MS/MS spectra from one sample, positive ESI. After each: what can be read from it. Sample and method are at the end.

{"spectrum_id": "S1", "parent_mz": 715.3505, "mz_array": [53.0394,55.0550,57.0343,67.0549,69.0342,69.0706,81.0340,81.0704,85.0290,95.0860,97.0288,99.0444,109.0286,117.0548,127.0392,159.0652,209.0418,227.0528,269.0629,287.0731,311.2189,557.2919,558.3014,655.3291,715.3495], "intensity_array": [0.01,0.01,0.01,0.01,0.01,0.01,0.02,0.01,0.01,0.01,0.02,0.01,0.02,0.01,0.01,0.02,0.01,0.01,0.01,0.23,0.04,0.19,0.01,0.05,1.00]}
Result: Mass differences fit C2H4O2 to 655.3291. Small ions: 127.0392 C6H7O3+, 109.0286 C6H5O2+, 97.0288 C5H5O2+, 81.0704 C6H9+, 81.0340 C5H5O+. Formula candidates: C33H56NaO15+, score 0.29. Collision energy 27.5.

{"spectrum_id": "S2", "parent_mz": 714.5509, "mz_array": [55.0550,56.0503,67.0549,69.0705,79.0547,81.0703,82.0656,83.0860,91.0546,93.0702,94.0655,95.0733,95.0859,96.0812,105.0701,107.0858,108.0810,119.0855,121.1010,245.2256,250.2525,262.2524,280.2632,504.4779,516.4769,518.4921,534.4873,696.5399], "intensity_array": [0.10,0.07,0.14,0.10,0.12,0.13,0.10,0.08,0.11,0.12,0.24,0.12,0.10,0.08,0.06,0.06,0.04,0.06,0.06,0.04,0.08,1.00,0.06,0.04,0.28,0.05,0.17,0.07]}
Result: A weak lead: HexCer 34:2;O3, C40H75NO9, [M+H]+. Collision energy 27.5.
Peak assignments: 696.5399 C40H74NO8+; 534.4873 C34H64NO3+; 518.4921 C34H64NO2+; 516.4769 C34H62NO2+; 504.4779 C33H62NO2+; 280.2632 C18H34NO+; 262.2524 C18H32N+; 250.2525 C17H32N+; 121.1010 C9H13+; 119.0855 C9H11+; 108.0810 C7H10N+; 107.0858 C8H11+; 105.0701 C8H9+; 96.0812 C6H10N+; 95.0859 C7H11+; 94.0655 C6H8N+; 93.0702 C7H9+; 91.0546 C7H7+; 83.0860 C6H11+; 82.0656 C5H8N+; 81.0703 C6H9+; 79.0547 C6H7+; 69.0705 C5H9+; 67.0549 C5H7+; 56.0503 C3H6N+; 55.0550 C4H7+

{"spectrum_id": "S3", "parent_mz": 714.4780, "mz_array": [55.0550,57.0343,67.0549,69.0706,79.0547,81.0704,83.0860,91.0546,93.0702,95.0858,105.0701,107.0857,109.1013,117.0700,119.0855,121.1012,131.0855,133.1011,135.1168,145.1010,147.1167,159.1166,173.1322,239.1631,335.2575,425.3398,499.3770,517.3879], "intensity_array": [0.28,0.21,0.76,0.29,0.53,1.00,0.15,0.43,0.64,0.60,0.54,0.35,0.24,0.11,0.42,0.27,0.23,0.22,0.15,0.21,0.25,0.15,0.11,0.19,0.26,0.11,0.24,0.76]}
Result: Formula candidates: C38H68NO11+, score 0.63. Under C38H68NO11+: fragment formulas: 517.3879 C32H53O5+, 335.2575 C21H35O3+, 173.1322 C13H17+, 159.1166 C12H15+, 147.1167 C11H15+, 145.1010 C11H13+, 135.1168 C10H15+, 133.1011 C10H13+, 131.0855 C10H11+, 121.1012 C9H13+, 119.0855 C9H11+, 117.0700 C9H9+, 109.1013 C8H13+, 107.0857 C8H11+, 105.0701 C8H9+, 95.0858 C7H11+, 93.0702 C7H9+, 91.0546 C7H7+, 83.0860 C6H11+, 81.0704 C6H9+, 79.0547 C6H7+, 69.0706 C5H9+, 67.0549 C5H7+, 57.0343 C3H5O+, 55.0550 C4H7+. Collision energy 27.5.

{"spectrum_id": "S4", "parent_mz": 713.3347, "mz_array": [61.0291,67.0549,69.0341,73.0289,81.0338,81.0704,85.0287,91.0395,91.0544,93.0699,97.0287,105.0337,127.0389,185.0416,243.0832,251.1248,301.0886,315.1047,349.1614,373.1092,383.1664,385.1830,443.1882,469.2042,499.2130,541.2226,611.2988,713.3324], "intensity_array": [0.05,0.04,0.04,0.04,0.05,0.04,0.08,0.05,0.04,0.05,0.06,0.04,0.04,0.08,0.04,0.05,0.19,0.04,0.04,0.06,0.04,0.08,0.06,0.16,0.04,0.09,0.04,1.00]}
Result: Tentative composition C33H54NaO15+. Collision energy 27.5.
Peak assignments: 713.3324 precursor; 469.2042 C21H34NaO10+; 443.1882 C19H32NaO10+; 385.1830 C17H30NaO8+; 349.1614 C17H26NaO6+; 315.1047 C12H20NaO8+; 251.1248 C12H20NaO4+; 243.0832 C9H16NaO6+; 185.0416 C6H10NaO5+; 127.0389 C6H7O3+; 105.0337 C7H5O+; 97.0287 C5H5O2+; 93.0699 C7H9+; 91.0544 C7H7+; 91.0395 C3H7O3+; 85.0287 C4H5O2+; 81.0704 C6H9+; 81.0338 C5H5O+; 73.0289 C3H5O2+; 69.0341 C4H5O+; 67.0549 C5H7+; 61.0291 C2H5O2+

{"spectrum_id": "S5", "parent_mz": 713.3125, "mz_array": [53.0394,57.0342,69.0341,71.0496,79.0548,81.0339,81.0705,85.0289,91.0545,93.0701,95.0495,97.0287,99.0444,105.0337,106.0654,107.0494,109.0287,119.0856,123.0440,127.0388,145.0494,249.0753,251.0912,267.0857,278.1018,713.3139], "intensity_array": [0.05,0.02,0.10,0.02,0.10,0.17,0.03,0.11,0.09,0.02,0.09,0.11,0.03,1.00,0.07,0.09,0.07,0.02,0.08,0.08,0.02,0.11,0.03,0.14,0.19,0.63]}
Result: Small ions: 127.0388 C6H7O3+, 123.0440 C7H7O2+, 109.0287 C6H5O2+, 107.0494 C7H7O+, 106.0654 C7H8N+, 97.0287 C5H5O2+, 95.0495 C6H7O+, 91.0545 C7H7+, 85.0289 C4H5O2+, 81.0339 C5H5O+, 79.0548 C6H7+, 69.0341 C4H5O+. Formula candidates: C33H49N2O15+, score 0.13. Collision energy 27.5.

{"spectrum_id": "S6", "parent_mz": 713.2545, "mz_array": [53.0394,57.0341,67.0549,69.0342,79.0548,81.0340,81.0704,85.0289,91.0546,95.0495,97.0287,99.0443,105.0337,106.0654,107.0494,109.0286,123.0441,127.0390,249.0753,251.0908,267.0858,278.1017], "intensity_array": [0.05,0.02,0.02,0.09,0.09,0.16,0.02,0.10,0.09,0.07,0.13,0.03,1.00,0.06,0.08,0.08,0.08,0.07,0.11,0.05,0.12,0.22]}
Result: Small ions: 127.0390 C6H7O3+, 123.0441 C7H7O2+, 109.0286 C6H5O2+, 107.0494 C7H7O+, 106.0654 C7H8N+, 97.0287 C5H5O2+, 95.0495 C6H7O+, 91.0546 C7H7+, 85.0289 C4H5O2+, 81.0340 C5H5O+, 79.0548 C6H7+, 69.0342 C4H5O+. Formula candidates: C35H41N2O14+, score 0.16. Collision energy 27.5.

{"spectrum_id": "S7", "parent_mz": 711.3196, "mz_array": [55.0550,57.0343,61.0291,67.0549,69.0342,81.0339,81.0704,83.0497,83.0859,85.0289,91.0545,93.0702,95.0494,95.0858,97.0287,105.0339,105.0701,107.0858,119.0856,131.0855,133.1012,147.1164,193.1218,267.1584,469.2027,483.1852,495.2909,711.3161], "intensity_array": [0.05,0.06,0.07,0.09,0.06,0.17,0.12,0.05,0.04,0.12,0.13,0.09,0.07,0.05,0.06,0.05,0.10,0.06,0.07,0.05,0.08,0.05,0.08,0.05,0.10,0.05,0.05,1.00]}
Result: Small ions: 147.1164 C11H15+, 133.1012 C10H13+, 131.0855 C10H11+, 119.0856 C9H11+, 107.0858 C8H11+, 105.0701 C8H9+, 97.0287 C5H5O2+, 95.0858 C7H11+, 95.0494 C6H7O+, 93.0702 C7H9+, 91.0545 C7H7+, 85.0289 C4H5O2+, 83.0859 C6H11+, 83.0497 C5H7O+, 81.0704 C6H9+, 81.0339 C5H5O+, 69.0342 C4H5O+, 67.0549 C5H7+. Possible markers: 91.0545 (benzyl or tropylium). Collision energy 27.5.

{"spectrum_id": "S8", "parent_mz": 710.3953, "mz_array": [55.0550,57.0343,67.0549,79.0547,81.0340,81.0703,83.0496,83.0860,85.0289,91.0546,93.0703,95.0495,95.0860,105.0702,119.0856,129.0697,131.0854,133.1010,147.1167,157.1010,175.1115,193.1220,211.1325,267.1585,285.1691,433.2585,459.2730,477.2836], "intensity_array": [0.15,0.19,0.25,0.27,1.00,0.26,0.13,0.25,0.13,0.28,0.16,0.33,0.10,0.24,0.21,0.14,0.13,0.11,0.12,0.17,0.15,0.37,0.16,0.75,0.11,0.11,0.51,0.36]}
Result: Small ions: 157.1010 C12H13+, 147.1167 C11H15+, 133.1010 C10H13+, 131.0854 C10H11+, 129.0697 C10H9+, 119.0856 C9H11+, 105.0702 C8H9+, 95.0860 C7H11+, 95.0495 C6H7O+, 93.0703 C7H9+, 91.0546 C7H7+, 85.0289 C4H5O2+, 83.0860 C6H11+, 83.0496 C5H7O+, 81.0703 C6H9+, 81.0340 C5H5O+, 79.0547 C6H7+, 67.0549 C5H7+. Possible markers: 91.0546 (benzyl or tropylium). Collision energy 27.5.

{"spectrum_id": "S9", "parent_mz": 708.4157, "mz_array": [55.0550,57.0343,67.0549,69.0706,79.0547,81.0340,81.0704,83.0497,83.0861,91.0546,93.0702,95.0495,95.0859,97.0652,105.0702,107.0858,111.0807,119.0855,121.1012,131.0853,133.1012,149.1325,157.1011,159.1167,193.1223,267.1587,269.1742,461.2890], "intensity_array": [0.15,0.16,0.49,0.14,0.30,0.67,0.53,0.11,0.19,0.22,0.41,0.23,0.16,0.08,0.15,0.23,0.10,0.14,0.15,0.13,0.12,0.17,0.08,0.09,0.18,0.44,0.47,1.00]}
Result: Tentative composition C34H62NO14+. Collision energy 27.5.
Peak assignments: 269.1742 C15H25O4+; 267.1587 C15H23O4+; 193.1223 C12H17O2+; 159.1167 C12H15+; 157.1011 C12H13+; 149.1325 C11H17+; 133.1012 C10H13+; 131.0853 C10H11+; 121.1012 C9H13+; 119.0855 C9H11+; 111.0807 C7H11O+; 107.0858 C8H11+; 105.0702 C8H9+; 97.0652 C6H9O+; 95.0859 C7H11+; 95.0495 C6H7O+; 93.0702 C7H9+; 91.0546 C7H7+; 83.0861 C6H11+; 83.0497 C5H7O+; 81.0704 C6H9+; 81.0340 C5H5O+; 79.0547 C6H7+; 69.0706 C5H9+; 67.0549 C5H7+; 57.0343 C3H5O+; 55.0550 C4H7+

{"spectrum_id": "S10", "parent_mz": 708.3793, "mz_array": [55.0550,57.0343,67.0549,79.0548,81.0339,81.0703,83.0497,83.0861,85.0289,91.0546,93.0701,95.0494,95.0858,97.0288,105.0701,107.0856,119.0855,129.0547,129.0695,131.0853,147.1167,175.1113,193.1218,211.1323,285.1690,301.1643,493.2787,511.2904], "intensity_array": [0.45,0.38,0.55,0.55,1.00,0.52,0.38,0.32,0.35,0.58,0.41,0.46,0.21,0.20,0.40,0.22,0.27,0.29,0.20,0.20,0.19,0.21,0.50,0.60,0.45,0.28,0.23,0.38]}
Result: Likely formula C33H54O15 ([M+NH4]+, ion C33H58NO15+). Collision energy 27.5.
Peak assignments: 511.2904 C27H43O9+; 301.1643 C15H25O6+; 285.1690 C15H25O5+; 211.1323 C12H19O3+; 193.1218 C12H17O2+; 175.1113 C12H15O+; 147.1167 C11H15+; 131.0853 C10H11+; 129.0695 C10H9+; 129.0547 C6H9O3+; 119.0855 C9H11+; 107.0856 C8H11+; 105.0701 C8H9+; 97.0288 C5H5O2+; 95.0858 C7H11+; 95.0494 C6H7O+; 93.0701 C7H9+; 91.0546 C7H7+; 85.0289 C4H5O2+; 83.0861 C6H11+; 83.0497 C5H7O+; 81.0703 C6H9+; 81.0339 C5H5O+; 79.0548 C6H7+; 67.0549 C5H7+; 57.0343 C3H5O+; 55.0550 C4H7+

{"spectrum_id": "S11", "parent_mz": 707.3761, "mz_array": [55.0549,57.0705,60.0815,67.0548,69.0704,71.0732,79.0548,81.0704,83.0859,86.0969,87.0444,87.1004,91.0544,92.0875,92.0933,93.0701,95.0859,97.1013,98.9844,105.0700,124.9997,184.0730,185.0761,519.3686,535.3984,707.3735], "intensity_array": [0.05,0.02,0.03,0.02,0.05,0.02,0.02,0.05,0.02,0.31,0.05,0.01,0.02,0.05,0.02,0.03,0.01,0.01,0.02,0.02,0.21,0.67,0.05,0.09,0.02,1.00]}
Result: Small ions: 87.0444 C4H7O2+, 86.0969 C5H12N+, 81.0704 C6H9+, 69.0704 C5H9+, 55.0549 C4H7+. Collision energy 27.5.

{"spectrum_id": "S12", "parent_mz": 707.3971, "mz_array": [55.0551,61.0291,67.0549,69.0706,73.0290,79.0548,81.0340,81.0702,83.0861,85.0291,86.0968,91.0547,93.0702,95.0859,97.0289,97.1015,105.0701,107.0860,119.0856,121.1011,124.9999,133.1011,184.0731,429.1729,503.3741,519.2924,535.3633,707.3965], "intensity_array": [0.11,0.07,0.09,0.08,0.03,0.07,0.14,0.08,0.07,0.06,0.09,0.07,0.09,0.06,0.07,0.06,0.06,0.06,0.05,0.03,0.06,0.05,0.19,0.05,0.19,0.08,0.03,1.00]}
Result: Small ions: 133.1011 C10H13+, 121.1011 C9H13+, 119.0856 C9H11+, 107.0860 C8H11+, 105.0701 C8H9+, 97.1015 C7H13+, 97.0289 C5H5O2+, 95.0859 C7H11+, 93.0702 C7H9+, 91.0547 C7H7+, 86.0968 C5H12N+, 85.0291 C4H5O2+, 83.0861 C6H11+, 81.0702 C6H9+, 81.0340 C5H5O+, 79.0548 C6H7+, 73.0290 C3H5O2+, 69.0706 C5H9+, 67.0549 C5H7+. Possible markers: 91.0547 (benzyl or tropylium). Collision energy 27.5.

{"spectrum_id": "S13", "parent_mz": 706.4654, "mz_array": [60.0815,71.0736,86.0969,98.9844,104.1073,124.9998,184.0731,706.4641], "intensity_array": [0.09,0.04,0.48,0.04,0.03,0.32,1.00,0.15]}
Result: The ion is C36H69NO10P+. Class: Glycerophospholipids. Collision energy 27.5.
Peak assignments: 706.4641 precursor; 184.0731 C5H15NO4P+; 124.9998 C2H6O4P+; 86.0969 C5H12N+; 60.0815 C3H10N+

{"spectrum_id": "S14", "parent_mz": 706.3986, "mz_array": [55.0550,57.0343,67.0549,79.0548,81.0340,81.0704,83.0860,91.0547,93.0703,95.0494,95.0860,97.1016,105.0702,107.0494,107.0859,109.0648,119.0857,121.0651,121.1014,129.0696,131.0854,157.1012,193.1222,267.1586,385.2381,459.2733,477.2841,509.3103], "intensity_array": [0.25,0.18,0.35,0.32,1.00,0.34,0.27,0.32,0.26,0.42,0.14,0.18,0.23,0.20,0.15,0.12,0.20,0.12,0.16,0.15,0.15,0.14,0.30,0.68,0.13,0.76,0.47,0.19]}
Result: Likely formula C34H56O14 ([M+NH4]+, ion C34H60NO14+). Collision energy 27.5.
Peak assignments: 509.3103 C28H45O8+; 385.2381 C24H33O4+; 267.1586 C15H23O4+; 193.1222 C12H17O2+; 157.1012 C12H13+; 131.0854 C10H11+; 129.0696 C10H9+; 121.1014 C9H13+; 121.0651 C8H9O+; 119.0857 C9H11+; 109.0648 C7H9O+; 107.0859 C8H11+; 107.0494 C7H7O+; 105.0702 C8H9+; 97.1016 C7H13+; 95.0860 C7H11+; 95.0494 C6H7O+; 93.0703 C7H9+; 91.0547 C7H7+; 83.0860 C6H11+; 81.0704 C6H9+; 81.0340 C5H5O+; 79.0548 C6H7+; 67.0549 C5H7+; 57.0343 C3H5O+; 55.0550 C4H7+

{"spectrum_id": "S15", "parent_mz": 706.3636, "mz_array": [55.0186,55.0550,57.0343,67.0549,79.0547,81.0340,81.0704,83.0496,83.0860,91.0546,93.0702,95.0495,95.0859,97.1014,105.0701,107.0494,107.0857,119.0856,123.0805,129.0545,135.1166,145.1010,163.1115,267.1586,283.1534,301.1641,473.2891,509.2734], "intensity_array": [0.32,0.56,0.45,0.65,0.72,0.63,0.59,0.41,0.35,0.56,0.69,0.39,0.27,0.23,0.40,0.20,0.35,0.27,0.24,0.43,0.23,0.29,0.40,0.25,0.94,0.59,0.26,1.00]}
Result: A weak lead: MGDG 24:5;O5, C33H52O15, [M+NH4]+. Collision energy 27.5.
Peak assignments: 509.2734 C27H41O9+; 301.1641 C15H25O6+; 283.1534 C15H23O5+; 267.1586 C15H23O4+; 163.1115 C11H15O+; 145.1010 C11H13+; 135.1166 C10H15+; 129.0545 C6H9O3+; 123.0805 C8H11O+; 119.0856 C9H11+; 107.0857 C8H11+; 107.0494 C7H7O+; 105.0701 C8H9+; 97.1014 C7H13+; 95.0859 C7H11+; 95.0495 C6H7O+; 93.0702 C7H9+; 91.0546 C7H7+; 83.0860 C6H11+; 83.0496 C5H7O+; 81.0704 C6H9+; 81.0340 C5H5O+; 79.0547 C6H7+; 67.0549 C5H7+; 57.0343 C3H5O+; 55.0550 C4H7+; 55.0186 C3H3O+

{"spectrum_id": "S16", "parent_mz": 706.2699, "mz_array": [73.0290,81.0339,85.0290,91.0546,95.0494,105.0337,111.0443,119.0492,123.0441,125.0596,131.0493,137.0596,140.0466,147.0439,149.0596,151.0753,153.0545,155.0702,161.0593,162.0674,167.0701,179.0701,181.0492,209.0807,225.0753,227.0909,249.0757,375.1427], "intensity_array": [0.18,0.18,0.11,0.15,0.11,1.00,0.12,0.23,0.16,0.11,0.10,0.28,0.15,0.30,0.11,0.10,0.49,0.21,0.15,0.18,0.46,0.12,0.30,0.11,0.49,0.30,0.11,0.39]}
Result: Tentative composition C34H44NO15+. Collision energy 27.5.
Peak assignments: 249.0757 C13H13O5+; 227.0909 C11H15O5+; 225.0753 C11H13O5+; 209.0807 C11H13O4+; 181.0492 C9H9O4+; 179.0701 C10H11O3+; 167.0701 C9H11O3+; 162.0674 C10H10O2+•; 161.0593 C10H9O2+; 155.0702 C8H11O3+; 153.0545 C8H9O3+; 151.0753 C9H11O2+; 149.0596 C9H9O2+; 147.0439 C9H7O2+; 140.0466 C7H8O3+•; 137.0596 C8H9O2+; 131.0493 C9H7O+; 125.0596 C7H9O2+; 123.0441 C7H7O2+; 119.0492 C8H7O+; 111.0443 C6H7O2+; 105.0337 C7H5O+; 95.0494 C6H7O+; 91.0546 C7H7+; 85.0290 C4H5O2+; 81.0339 C5H5O+; 73.0290 C3H5O2+

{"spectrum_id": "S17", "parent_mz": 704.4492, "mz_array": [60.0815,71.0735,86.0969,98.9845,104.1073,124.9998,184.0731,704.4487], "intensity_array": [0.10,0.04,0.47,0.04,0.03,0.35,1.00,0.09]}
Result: A weak lead: PC 28:3;O2, C36H66NO10P, [M+H]+. Collision energy 27.5.
Peak assignments: 704.4487 precursor; 184.0731 C5H15NO4P+; 124.9998 C2H6O4P+; 86.0969 C5H12N+; 60.0815 C3H10N+

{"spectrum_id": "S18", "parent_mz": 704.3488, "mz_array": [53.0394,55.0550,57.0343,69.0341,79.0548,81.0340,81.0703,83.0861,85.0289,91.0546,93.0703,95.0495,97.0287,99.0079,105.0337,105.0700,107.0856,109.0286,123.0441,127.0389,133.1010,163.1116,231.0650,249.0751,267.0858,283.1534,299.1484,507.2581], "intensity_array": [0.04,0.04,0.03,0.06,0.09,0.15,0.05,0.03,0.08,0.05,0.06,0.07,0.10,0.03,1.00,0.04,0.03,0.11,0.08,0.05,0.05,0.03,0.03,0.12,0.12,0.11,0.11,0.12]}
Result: Tentative composition C33H54NO15+. Collision energy 27.5.
Peak assignments: 507.2581 C27H39O9+; 299.1484 C15H23O6+; 283.1534 C15H23O5+; 267.0858 C13H15O6+; 249.0751 C13H13O5+; 133.1010 C10H13+; 127.0389 C6H7O3+; 123.0441 C7H7O2+; 109.0286 C6H5O2+; 105.0700 C8H9+; 105.0337 C7H5O+; 97.0287 C5H5O2+; 95.0495 C6H7O+; 93.0703 C7H9+; 91.0546 C7H7+; 85.0289 C4H5O2+; 81.0703 C6H9+; 81.0340 C5H5O+; 79.0548 C6H7+; 69.0341 C4H5O+; 55.0550 C4H7+; 53.0394 C4H5+

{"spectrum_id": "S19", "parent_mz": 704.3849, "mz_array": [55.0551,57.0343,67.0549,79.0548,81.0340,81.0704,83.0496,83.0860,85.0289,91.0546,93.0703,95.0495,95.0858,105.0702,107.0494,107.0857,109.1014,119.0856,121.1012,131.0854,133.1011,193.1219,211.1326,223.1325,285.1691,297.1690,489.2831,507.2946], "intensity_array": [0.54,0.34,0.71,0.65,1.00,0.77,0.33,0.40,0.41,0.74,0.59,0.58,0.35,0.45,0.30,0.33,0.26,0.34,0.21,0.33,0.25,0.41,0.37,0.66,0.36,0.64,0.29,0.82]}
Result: Likely formula C34H54O14 ([M+NH4]+, ion C34H58NO14+). Collision energy 27.5.
Peak assignments: 507.2946 C28H43O8+; 297.1690 C16H25O5+; 285.1691 C15H25O5+; 223.1325 C13H19O3+; 211.1326 C12H19O3+; 193.1219 C12H17O2+; 133.1011 C10H13+; 131.0854 C10H11+; 121.1012 C9H13+; 119.0856 C9H11+; 109.1014 C8H13+; 107.0857 C8H11+; 107.0494 C7H7O+; 105.0702 C8H9+; 95.0858 C7H11+; 95.0495 C6H7O+; 93.0703 C7H9+; 91.0546 C7H7+; 85.0289 C4H5O2+; 83.0860 C6H11+; 83.0496 C5H7O+; 81.0704 C6H9+; 81.0340 C5H5O+; 79.0548 C6H7+; 67.0549 C5H7+; 57.0343 C3H5O+; 55.0551 C4H7+

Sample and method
Species named by the depositors: Prunus persica
Instrument: Q Exactive
Project: Reference metabolome of Prunus persica, several tissues, redundant spectra removed
